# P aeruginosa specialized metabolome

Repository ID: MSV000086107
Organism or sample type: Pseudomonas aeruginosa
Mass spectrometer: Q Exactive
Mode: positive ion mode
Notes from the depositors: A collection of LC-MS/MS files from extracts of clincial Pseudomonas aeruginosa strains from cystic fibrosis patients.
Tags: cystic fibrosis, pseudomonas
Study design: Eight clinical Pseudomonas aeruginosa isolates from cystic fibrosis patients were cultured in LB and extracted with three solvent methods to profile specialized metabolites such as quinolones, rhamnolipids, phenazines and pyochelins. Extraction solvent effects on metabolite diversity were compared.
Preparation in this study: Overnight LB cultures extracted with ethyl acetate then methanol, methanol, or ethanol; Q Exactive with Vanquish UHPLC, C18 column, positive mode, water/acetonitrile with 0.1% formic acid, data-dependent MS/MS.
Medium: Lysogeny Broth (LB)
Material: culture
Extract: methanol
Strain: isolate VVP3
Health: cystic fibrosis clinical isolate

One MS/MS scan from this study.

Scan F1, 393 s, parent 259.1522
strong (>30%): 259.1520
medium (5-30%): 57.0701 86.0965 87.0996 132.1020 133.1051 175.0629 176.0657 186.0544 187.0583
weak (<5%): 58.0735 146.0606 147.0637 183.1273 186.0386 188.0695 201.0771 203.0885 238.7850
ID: Losses from the precursor: C4H8 to 203.0885. Likely formula C16H19NO2 ([M+H]+, ion C16H20NO2+). What was isolated is the M+1 isotope of that ion.
